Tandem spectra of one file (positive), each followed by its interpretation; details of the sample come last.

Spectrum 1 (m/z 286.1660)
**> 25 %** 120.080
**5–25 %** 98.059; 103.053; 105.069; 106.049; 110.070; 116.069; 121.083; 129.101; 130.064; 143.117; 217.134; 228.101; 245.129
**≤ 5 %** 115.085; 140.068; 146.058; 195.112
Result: Low-mass fragments fit 116.069 C5H10NO2+, 106.049 C3H8NO3+. Elutes at 200 s.

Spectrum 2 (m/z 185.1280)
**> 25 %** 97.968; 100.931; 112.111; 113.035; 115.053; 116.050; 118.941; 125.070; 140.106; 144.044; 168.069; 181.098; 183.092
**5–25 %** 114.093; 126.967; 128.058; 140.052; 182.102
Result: Best ion formula, uncertain: C9H17N2O2+. Some main peaks are unassigned, so the spectrum may be mixed. Elutes at 204 s.

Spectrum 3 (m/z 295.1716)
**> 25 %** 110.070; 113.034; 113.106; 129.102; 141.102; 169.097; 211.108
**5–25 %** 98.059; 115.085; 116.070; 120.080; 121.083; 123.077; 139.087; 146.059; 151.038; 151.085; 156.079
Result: Low-mass fragments fit 121.083 C5H13O3+, 116.070 C5H10NO2+, 115.085 C5H11N2O+, 113.106 C6H13N2+. Elutes at 211 s.

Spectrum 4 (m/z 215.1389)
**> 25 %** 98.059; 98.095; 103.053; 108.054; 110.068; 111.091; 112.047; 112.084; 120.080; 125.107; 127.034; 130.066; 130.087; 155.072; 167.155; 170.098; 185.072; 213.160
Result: Low-mass fragments fit 167.155 C10H19N2+, 125.107 C7H13N2+, 98.095 C6H12N+. Tentative formulas, best first: C10H19N2O3+ 0.09. Elutes at 211 s.

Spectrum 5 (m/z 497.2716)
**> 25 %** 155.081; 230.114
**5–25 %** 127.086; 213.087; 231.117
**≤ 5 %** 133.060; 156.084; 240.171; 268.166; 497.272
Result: Tentatively CCC(C)C(NC(=O)C1CCCN1C(=O)CN)C(=O)N1CCCC1C(=O)NC(CC(N)=O)C(=O)O or a related isomer (C22H36N6O7, [M+H]+). Class: Polypeptides. Estimated probability 0.52. Elutes at 212 s.
Chance of each structure for C22H36N6O7 [M+H]+: CCC(C)C(NC(=O)C1CCCN1C(=O)CN)C(=O)N1CCCC1C(=O)NC(CC(N)=O)C(=O)O 0.30; CC(C)CC(NC(=O)C1CCCN1C(=O)CN)C(=O)N1CCCC1C(=O)NC(CC(N)=O)C(=O)O (in silico) 0.10; other 0.60
Peaks: m/z 127.086 C6H11N2O+; m/z 133.060 C4H9N2O3+; m/z 155.081 C7H11N2O2+; m/z 497.272 precursor

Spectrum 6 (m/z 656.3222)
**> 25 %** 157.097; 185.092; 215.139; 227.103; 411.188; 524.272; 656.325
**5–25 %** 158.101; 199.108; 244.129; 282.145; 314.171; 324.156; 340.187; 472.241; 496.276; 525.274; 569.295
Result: Tentatively CCC(C)C(NC(=O)C(CCC(=O)O)NC(=O)C1CCCN1C(=O)C1CCCN1C(=O)C(N)CO)C(=O)NC(CC(N)=O)C(=O)O or a related isomer (C28H45N7O11, [M+H]+). Class: Polypeptides. Estimated probability 0.51. Elutes at 214 s.
Chance of each structure for C28H45N7O11 [M+H]+: CCC(C)C(NC(=O)C(CCC(=O)O)NC(=O)C1CCCN1C(=O)C1CCCN1C(=O)C(N)CO)C(=O)NC(CC(N)=O)C(=O)O 0.28; other 0.72
Peaks: m/z 157.097 C7H13N2O2+; m/z 185.092 C8H13N2O3+; m/z 411.188 C18H27N4O7+; m/z 656.325 precursor

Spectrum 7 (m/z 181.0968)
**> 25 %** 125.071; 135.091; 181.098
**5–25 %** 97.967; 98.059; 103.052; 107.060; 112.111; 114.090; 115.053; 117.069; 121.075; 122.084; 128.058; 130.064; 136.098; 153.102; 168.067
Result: Best ion formula, uncertain: C9H13N2O2+. Estimated probability 0.82. Elutes at 218 s.
Peaks: m/z 98.059 C5H8NO+; m/z 103.052 C8H7+; m/z 107.060 C6H7N2+; m/z 114.090 C6H12NO+; m/z 121.075 C7H9N2+; m/z 125.071 C6H9N2O+; m/z 135.091 C8H11N2+; m/z 153.102 C8H13N2O+; m/z 181.098 precursor

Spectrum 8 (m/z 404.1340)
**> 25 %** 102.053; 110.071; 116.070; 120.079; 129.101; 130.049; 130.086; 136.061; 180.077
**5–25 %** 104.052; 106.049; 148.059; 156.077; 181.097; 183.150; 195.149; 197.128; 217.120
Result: Low-mass fragments fit 116.070 C5H10NO2+, 106.049 C3H8NO3+, 102.053 C4H8NO2+. Elutes at 221 s.

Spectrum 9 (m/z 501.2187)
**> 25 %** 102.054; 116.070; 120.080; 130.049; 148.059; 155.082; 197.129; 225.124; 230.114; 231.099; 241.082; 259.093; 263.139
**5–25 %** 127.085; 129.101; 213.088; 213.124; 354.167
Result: C21H33N4O10+; most likely C21H32N4O10 as [M+H]+. No structure assigned. Class: Polypeptides. A better scan would help confirm this. Estimated probability 0.82. Elutes at 222 s.
Chance of each structure for C21H32N4O10 [M+H]+: CC(C)CC(NC(=O)C1CCC(=O)N1)C(=O)NC(CCC(=O)O)C(=O)NC(CCC(=O)O)C(=O)O (in silico) 0.07; CCC(C)C(NC(=O)C1CCC(=O)N1)C(=O)NC(CCC(=O)O)C(=O)NC(CCC(=O)O)C(=O)O (in silico) 0.06; other 0.87
Peaks: m/z 102.054 C4H8NO2+; m/z 116.070 C5H10NO2+; m/z 127.085 C6H11N2O+; m/z 129.101 C6H13N2O+; m/z 130.049 C5H8NO3+; m/z 148.059 C5H10NO4+; m/z 155.082 C7H11N2O2+; m/z 197.129 C10H17N2O2+; m/z 231.099 C14H15O3+

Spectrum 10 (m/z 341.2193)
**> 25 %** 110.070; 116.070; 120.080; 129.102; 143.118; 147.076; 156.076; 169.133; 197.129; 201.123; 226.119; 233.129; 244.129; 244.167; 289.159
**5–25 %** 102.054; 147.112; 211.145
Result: Low-mass fragments fit 116.070 C5H10NO2+, 102.054 C4H8NO2+. Elutes at 225 s.

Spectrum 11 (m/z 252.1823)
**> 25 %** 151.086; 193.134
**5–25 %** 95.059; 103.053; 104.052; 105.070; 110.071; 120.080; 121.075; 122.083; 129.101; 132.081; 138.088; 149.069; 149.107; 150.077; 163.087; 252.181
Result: Unassigned. Elutes at 226 s.

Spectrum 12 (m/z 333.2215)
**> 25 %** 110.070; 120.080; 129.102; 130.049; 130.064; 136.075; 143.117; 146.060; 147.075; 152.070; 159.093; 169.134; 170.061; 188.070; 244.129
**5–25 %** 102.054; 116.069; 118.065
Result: Low-mass fragments fit 116.069 C5H10NO2+, 102.054 C4H8NO2+. Elutes at 227 s.

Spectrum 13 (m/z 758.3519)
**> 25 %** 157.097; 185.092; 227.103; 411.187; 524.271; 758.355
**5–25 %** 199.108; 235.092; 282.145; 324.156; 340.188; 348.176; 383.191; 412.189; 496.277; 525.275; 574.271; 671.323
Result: Best ion formula, uncertain: C32H52N7O14+. Estimated probability 0.68. Elutes at 230 s.
Peaks: m/z 157.097 C7H13N2O2+; m/z 185.092 C8H13N2O3+; m/z 199.108 C9H15N2O3+; m/z 671.323 C29H47N6O12+; m/z 758.355 precursor

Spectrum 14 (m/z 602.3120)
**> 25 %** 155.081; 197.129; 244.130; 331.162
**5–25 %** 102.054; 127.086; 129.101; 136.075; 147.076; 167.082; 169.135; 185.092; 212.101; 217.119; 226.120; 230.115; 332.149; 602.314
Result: Low-mass fragments fit 102.054 C4H8NO2+. Elutes at 232 s.

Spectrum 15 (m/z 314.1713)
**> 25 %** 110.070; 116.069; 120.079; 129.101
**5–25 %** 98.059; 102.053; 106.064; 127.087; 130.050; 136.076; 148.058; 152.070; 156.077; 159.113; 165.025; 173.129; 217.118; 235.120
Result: Low-mass fragments fit 116.069 C5H10NO2+, 102.053 C4H8NO2+. Elutes at 232 s.

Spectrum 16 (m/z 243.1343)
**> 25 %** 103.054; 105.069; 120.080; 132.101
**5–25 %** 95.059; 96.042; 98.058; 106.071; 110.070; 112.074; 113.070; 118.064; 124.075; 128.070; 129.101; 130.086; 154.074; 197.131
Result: C11H19N2O4+; most likely C11H18N2O4 as [M+H]+. No structure assigned. Estimated probability 0.82. Elutes at 236 s.
Chance of each structure for C11H18N2O4 [M+H]+: Pyroglutamylleucine, CC(C)CC(NC(=O)C1CCC(=O)N1)C(=O)O 0.10; CC(C)CC1NC(=O)C(CCC(=O)O)NC1=O 0.05; other 0.85
Peaks: m/z 95.059 C5H7N2+; m/z 96.042 C5H6NO+; m/z 98.058 C5H8NO+; m/z 103.054 C8H7+; m/z 105.069 C8H9+; m/z 112.074 C6H10NO+; m/z 113.070 C5H9N2O+; m/z 118.064 C8H8N+; m/z 124.075 C7H10NO+; m/z 128.070 C6H10NO2+; m/z 129.101 C6H13N2O+; m/z 130.086 C6H12NO2+; m/z 132.101 C6H14NO2+

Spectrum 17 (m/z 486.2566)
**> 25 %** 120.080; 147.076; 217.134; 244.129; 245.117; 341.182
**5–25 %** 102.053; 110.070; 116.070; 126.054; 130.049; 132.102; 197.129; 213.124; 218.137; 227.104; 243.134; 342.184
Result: Low-mass fragments fit 116.070 C5H10NO2+, 102.053 C4H8NO2+. Elutes at 237 s.

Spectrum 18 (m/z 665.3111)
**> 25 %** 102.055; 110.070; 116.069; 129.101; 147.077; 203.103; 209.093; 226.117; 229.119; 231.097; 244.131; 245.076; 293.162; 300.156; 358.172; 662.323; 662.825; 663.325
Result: C30H45N6O11+; most likely C30H44N6O11 as [M+H]+. No structure assigned. Class: Polypeptides. A better scan would help confirm this. Estimated probability 0.81. Elutes at 237 s.
Peaks: m/z 102.055 C4H8NO2+; m/z 110.070 C5H8N3+; m/z 116.069 C5H10NO2+; m/z 129.101 C6H13N2O+; m/z 147.077 C5H11N2O3+; m/z 226.117 C10H16N3O3+; m/z 244.131 C15H18NO2+

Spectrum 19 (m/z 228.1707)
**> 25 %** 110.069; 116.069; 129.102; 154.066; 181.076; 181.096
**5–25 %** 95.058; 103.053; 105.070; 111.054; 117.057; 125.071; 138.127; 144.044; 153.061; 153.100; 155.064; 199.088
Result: Low-mass fragments fit 138.127 C9H16N+, 116.069 C5H10NO2+. Elutes at 238 s.

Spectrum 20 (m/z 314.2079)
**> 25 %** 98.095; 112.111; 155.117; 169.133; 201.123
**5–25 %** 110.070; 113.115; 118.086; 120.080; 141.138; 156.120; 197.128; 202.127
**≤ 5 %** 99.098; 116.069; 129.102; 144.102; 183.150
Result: C15H28N3O4+; most likely C15H27N3O4 as [M+H]+. No structure assigned. Class: Carboxylic acids and derivatives. Estimated probability 0.71. Elutes at 239 s.
Peaks: m/z 98.095 C6H12N+; m/z 110.070 C5H8N3+; m/z 112.111 C7H14N+; m/z 118.086 C5H12NO2+; m/z 129.102 C6H13N2O+; m/z 141.138 C8H17N2+; m/z 155.117 C8H15N2O+; m/z 169.133 C9H17N2O+; m/z 183.150 C10H19N2O+; m/z 197.128 C10H17N2O2+; m/z 201.123 C9H17N2O3+

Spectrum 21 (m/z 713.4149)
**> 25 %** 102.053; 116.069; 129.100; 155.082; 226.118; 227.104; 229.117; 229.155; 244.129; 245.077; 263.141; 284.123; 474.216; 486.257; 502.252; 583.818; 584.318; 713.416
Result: C32H57N8O10+; most likely C32H56N8O10 as [M+H]+. No structure assigned. A better scan would help confirm this. Estimated probability 0.85. Elutes at 242 s.
Peaks: m/z 102.053 C4H8NO2+; m/z 116.069 C5H10NO2+; m/z 129.100 C6H13N2O+; m/z 155.082 C7H11N2O2+; m/z 263.141 C19H19O+; m/z 474.216 C19H32N5O9+; m/z 713.416 precursor

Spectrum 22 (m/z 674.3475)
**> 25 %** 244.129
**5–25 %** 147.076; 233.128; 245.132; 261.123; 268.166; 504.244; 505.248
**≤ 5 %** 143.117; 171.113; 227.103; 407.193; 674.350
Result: Tentatively CC(N)C(=O)NC(C(=O)N1CCCC1C(=O)NC(Cc1ccc(O)cc1)C(=O)N1CCCC1C(=O)NC(CCC(N)=O)C(=O)O)C(C)C or a related isomer (C32H47N7O9, [M+H]+). Estimated probability 0.51. Elutes at 242 s.
Chance of each structure for C32H47N7O9 [M+H]+: CC(N)C(=O)NC(C(=O)N1CCCC1C(=O)NC(Cc1ccc(O)cc1)C(=O)N1CCCC1C(=O)NC(CCC(N)=O)C(=O)O)C(C)C 0.51; other 0.49
Peaks: m/z 147.076 C5H11N2O3+; m/z 674.350 precursor

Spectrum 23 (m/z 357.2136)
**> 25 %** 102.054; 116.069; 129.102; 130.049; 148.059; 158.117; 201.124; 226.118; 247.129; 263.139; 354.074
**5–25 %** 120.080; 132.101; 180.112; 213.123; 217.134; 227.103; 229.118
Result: C16H29N4O5+; most likely C16H28N4O5 as [M+H]+. No structure assigned. A better scan would help confirm this. Estimated probability 0.75. Elutes at 243 s.
Chance of each structure for C16H28N4O5 [M+H]+: Pro-Gln-Ile, CCC(C)C(NC(=O)C(CCC(N)=O)NC(=O)C1CCCN1)C(=O)O 0.12; other 0.88
Peaks: m/z 102.054 C4H8NO2+; m/z 116.069 C5H10NO2+; m/z 129.102 C6H13N2O+; m/z 130.049 C5H8NO3+; m/z 132.101 C6H14NO2+; m/z 148.059 C5H10NO4+; m/z 158.117 C8H16NO2+; m/z 180.112 C9H14N3O+; m/z 213.123 C10H17N2O3+; m/z 217.134 C13H17N2O+; m/z 226.118 C10H16N3O3+; m/z 263.139 C14H19N2O3+

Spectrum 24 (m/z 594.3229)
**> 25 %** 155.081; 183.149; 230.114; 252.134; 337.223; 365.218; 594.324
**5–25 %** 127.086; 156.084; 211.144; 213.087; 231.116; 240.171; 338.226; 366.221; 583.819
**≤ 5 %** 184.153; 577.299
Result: Tentatively CCC(C)C(NC(=O)C1CCCN1C(=O)CNC(=O)C1CCCN1)C(=O)N1CCCC1C(=O)NC(CC(N)=O)C(=O)O or a related isomer (C27H43N7O8, [M+H]+). Estimated probability 0.68. Elutes at 245 s.
Chance of each structure for C27H43N7O8 [M+H]+: CCC(C)C(NC(=O)C1CCCN1C(=O)CNC(=O)C1CCCN1)C(=O)N1CCCC1C(=O)NC(CC(N)=O)C(=O)O 0.68; CC(C)CC(NC(=O)C1CCCN1C(=O)CNC(=O)C1CCCN1)C(=O)N1CCCC1C(=O)NC(CC(N)=O)C(=O)O (in silico) 0.04; other 0.28
Peaks: m/z 127.086 C6H11N2O+; m/z 155.081 C7H11N2O2+; m/z 183.149 C10H19N2O+; m/z 211.144 C11H19N2O2+; m/z 577.299 C27H41N6O8+; m/z 594.324 precursor

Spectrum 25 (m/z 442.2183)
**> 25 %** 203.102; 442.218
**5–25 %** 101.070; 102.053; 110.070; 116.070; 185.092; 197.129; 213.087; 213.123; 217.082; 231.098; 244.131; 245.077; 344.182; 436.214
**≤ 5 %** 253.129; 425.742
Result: Low-mass fragments fit 116.070 C5H10NO2+, 102.053 C4H8NO2+, 101.070 C4H9N2O+. Elutes at 245 s.

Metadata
Sample origin: Photorhabdus or Xenorhabdus
Instrument: impact
Preparation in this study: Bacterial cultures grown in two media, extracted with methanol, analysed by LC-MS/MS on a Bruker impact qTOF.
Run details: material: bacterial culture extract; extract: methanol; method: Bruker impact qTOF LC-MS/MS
Data set: PhotoXeno Thai screen
Tags: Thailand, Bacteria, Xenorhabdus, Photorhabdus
